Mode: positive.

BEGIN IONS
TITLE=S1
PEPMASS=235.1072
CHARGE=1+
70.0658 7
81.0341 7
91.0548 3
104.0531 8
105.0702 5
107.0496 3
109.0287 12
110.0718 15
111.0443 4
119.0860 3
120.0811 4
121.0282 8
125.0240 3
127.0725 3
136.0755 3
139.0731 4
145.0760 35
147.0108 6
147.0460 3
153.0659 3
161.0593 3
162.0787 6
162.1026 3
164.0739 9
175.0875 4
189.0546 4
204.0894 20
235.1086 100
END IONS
Losses from the precursor: C2H4O2 to 175.0875. By mass alone: 162.1026 C9H12N3+, 153.0659 C7H9N2O2+, 145.0760 C9H9N2+, 136.0755 C8H10NO+, 125.0240 C6H5O3+, 121.0282 C7H5O2+, 120.0811 C8H10N+, 119.0860 C9H11+, 111.0443 C6H7O2+, 110.0718 C5H8N3+, 109.0287 C6H5O2+, 107.0496 C7H7O+, 105.0702 C8H9+, 91.0548 C7H7+, 81.0341 C5H5O+. Possible markers: 110.0718 (histidine immonium). Elutes at 5.5 min.

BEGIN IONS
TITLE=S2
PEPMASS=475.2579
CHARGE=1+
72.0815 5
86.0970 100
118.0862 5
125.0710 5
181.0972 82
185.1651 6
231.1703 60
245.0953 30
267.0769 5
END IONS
Tentative composition C21H39N4O6S+. Confidence 0.50. Elutes at 5.6 min.
Fragment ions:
- m/z 267.0769 C7H15N4O5S+
- m/z 245.0953 C10H17N2O3S+
- m/z 231.1703 C11H23N2O3+
- m/z 185.1651 C10H21N2O+
- m/z 181.0972 C9H13N2O2+
- m/z 125.0710 C6H9N2O+
- m/z 118.0862 C5H12NO2+
- m/z 86.0970 C5H12N+
- m/z 72.0815 C4H10N+

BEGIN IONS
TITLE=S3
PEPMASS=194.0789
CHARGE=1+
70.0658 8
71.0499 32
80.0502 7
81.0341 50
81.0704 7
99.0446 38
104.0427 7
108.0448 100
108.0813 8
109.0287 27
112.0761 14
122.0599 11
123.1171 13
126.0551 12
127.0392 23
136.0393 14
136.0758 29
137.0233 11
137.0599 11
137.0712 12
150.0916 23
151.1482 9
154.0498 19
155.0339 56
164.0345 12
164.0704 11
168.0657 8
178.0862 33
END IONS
Tentative composition C8H13NNaO3+. Another ion of the same compound would help confirm this. Confidence 0.87. Elutes at 5.7 min.
Fragment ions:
- m/z 137.0599 C8H9O2+
- m/z 136.0758 C8H10NO+
- m/z 127.0392 C6H7O3+
- m/z 126.0551 C6H8NO2+
- m/z 122.0599 C7H8NO+
- m/z 112.0761 C6H10NO+
- m/z 109.0287 C6H5O2+
- m/z 108.0813 C7H10N+
- m/z 108.0448 C6H6NO+
- m/z 99.0446 C5H7O2+
- m/z 81.0704 C6H9+
- m/z 81.0341 C5H5O+
- m/z 80.0502 C5H6N+
- m/z 71.0499 C4H7O+
- m/z 70.0658 C4H8N+

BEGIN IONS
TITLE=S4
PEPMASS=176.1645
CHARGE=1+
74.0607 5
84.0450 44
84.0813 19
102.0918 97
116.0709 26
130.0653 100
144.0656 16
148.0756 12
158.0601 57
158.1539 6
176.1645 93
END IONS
Composition C9H22NO2+; not identified further. Elutes at 5.8 min.

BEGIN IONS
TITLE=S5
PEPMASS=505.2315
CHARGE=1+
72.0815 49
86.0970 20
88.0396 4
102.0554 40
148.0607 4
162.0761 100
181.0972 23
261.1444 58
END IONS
By mass alone: 162.0761 C6H12NO4+, 102.0554 C4H8NO2+, 86.0970 C5H12N+. Possible markers: 86.0970 (leucine or isoleucine immonium). Elutes at 5.8 min.

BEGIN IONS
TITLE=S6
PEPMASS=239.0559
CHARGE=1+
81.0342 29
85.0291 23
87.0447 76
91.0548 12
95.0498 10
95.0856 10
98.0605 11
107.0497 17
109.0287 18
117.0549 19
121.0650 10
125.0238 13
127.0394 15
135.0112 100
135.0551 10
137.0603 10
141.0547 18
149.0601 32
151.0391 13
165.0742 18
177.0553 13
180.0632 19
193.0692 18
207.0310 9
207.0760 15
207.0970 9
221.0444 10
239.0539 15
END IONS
By mass alone: 141.0547 C7H9O3+, 137.0603 C8H9O2+, 135.0551 C7H7N2O+, 127.0394 C6H7O3+, 125.0238 C6H5O3+, 121.0650 C8H9O+, 117.0549 C5H9O3+, 109.0287 C6H5O2+, 107.0497 C7H7O+, 95.0498 C6H7O+, 91.0548 C7H7+, 87.0447 C4H7O2+. Elutes at 5.9 min.

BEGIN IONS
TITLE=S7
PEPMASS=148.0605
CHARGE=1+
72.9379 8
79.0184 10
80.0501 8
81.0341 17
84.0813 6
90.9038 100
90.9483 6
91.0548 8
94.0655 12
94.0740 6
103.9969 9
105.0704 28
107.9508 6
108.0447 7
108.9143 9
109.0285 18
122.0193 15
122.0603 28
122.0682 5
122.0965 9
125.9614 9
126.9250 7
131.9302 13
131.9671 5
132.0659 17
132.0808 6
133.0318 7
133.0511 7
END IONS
Tentative composition C5H10NO4+. Some main peaks are unassigned, so the spectrum may be mixed. Elutes at 6.0 min.

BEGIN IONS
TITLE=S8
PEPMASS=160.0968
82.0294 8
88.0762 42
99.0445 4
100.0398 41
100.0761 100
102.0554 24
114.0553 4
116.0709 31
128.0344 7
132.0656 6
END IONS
C7H14NO3+; most likely C7H13NO3 as [M+H]+. No structure assigned. Confidence 0.85. Elutes at 6.1 min.
Fragment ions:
- m/z 132.0656 C5H10NO3+
- m/z 116.0709 C5H10NO2+
- m/z 114.0553 C5H8NO2+
- m/z 102.0554 C4H8NO2+
- m/z 100.0761 C5H10NO+
- m/z 100.0398 C4H6NO2+
- m/z 99.0445 C5H7O2+
- m/z 88.0762 C4H10NO+
- m/z 82.0294 C4H4NO+

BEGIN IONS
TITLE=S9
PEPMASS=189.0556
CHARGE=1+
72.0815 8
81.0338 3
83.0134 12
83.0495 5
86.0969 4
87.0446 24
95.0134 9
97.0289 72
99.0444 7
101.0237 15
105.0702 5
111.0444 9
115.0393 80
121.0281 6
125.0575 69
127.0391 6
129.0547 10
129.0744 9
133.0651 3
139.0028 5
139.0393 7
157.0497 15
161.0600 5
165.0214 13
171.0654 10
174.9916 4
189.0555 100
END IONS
By mass alone: 111.0444 C6H7O2+, 97.0289 C5H5O2+, 95.0134 C5H3O2+, 83.0495 C5H7O+. Elutes at 6.1 min.

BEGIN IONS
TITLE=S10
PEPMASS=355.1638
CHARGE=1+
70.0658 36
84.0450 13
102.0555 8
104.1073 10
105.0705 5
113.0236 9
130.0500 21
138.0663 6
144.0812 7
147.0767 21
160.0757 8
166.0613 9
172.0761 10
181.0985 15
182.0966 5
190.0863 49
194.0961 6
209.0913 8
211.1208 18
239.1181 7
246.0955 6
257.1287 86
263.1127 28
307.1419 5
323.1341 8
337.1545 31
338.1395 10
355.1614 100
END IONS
Losses from the precursor: H2O to 337.1545. By mass alone: 160.0757 C10H10NO+, 147.0767 C5H11N2O3+, 144.0812 C10H10N+, 138.0663 C6H8N3O+, 130.0500 C5H8NO3+, 113.0236 C5H5O3+, 105.0705 C8H9+, 104.1073 C5H14NO+, 102.0555 C4H8NO2+, 84.0450 C4H6NO+. Elutes at 6.2 min.

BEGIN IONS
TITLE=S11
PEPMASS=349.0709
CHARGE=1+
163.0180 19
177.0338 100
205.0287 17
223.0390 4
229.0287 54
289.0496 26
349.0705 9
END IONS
Ranked ion formulas (unconfirmed): C20H13O6+ (score 0.87, explains 95%). Top candidate: [M+H]+ of C20H12O6. Losses from the precursor: C2H4O2 to 289.0496. Elutes at 6.3 min.

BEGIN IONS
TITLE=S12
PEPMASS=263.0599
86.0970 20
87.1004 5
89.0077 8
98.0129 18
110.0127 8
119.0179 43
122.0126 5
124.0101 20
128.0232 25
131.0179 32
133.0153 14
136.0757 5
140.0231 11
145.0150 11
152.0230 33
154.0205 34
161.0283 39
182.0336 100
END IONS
Losses from the precursor: C5H8O4 to 131.0179. By mass alone: 136.0757 C8H10NO+. Elutes at 6.3 min.

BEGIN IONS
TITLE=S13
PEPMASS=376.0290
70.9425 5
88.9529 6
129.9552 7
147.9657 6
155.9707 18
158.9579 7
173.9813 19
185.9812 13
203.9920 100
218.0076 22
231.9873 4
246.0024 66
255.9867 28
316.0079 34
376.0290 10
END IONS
Reads as inorganic or metal-containing ion. Confidence 0.65. Elutes at 6.3 min.

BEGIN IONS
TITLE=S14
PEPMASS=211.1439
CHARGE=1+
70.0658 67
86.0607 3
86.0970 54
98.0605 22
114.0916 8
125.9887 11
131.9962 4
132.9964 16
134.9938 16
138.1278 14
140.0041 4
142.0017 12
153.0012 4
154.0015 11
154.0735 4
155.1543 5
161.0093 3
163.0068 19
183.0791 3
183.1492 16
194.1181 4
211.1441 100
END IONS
Tentatively Cyclo(proline-leucine), CC(C)CC1NC(=O)C2CCCN2C1=O or a related isomer (C11H18N2O2, [M+H]+). Confidence 0.61. Elutes at 6.3 min.
Candidates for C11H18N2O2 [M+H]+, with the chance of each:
- 0.61 Cyclo(proline-leucine), CC(C)CC1NC(=O)C2CCCN2C1=O
- 0.39 something else
Fragment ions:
- m/z 211.1441 C11H19N2O2+ precursor
- m/z 194.1181 C11H16NO2+
- m/z 183.1492 C10H19N2O+
- m/z 155.1543 C9H19N2+
- m/z 138.1278 C9H16N+
- m/z 114.0916 C6H12NO+
- m/z 98.0605 C5H8NO+
- m/z 86.0970 C5H12N+
- m/z 86.0607 C4H8NO+
- m/z 70.0658 C4H8N+

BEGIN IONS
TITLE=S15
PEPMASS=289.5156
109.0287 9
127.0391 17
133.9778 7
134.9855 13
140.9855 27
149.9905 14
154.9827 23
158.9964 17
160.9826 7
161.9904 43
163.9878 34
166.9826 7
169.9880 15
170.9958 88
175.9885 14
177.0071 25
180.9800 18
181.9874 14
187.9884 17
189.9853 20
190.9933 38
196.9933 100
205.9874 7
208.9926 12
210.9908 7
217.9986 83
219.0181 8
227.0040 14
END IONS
No confident match or formula. Elutes at 6.3 min.

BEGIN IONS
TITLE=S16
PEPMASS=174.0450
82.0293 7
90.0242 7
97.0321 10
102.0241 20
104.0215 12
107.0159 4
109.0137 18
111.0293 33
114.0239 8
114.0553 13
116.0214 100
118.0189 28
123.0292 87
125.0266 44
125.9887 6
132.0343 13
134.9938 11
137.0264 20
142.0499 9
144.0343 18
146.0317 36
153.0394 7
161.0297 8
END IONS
Losses from the precursor: CH2O to 144.0343, C2H2O to 132.0343. By mass alone: 114.0553 C5H8NO2+, 82.0293 C4H4NO+. Elutes at 6.4 min.

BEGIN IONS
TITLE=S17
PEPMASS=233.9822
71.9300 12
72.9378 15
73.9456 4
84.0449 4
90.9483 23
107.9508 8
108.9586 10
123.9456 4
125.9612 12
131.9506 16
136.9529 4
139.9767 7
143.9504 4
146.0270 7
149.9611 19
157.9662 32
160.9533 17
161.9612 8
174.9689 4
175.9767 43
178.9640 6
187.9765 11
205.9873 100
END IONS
Reads as inorganic or metal-containing ion. Confidence 0.65. Elutes at 6.4 min.

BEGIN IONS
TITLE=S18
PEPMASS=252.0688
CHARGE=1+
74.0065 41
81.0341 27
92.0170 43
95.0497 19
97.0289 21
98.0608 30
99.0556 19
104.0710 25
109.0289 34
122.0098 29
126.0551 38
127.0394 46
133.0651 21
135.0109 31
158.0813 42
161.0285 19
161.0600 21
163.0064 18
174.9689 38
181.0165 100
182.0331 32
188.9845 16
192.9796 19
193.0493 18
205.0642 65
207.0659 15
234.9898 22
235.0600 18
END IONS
By mass alone: 127.0394 C6H7O3+, 126.0551 C6H8NO2+, 109.0289 C6H5O2+, 99.0556 C4H7N2O+, 97.0289 C5H5O2+, 95.0497 C6H7O+, 81.0341 C5H5O+. Elutes at 6.4 min.

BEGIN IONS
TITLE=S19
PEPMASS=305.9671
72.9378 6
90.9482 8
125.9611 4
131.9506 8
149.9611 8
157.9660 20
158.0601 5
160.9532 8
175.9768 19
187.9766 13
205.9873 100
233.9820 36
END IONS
Reads as inorganic or metal-containing ion. Confidence 0.65. Elutes at 6.5 min.

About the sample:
MS platform: Q Exactive
Run type: medium control
Extract: methanol
Project: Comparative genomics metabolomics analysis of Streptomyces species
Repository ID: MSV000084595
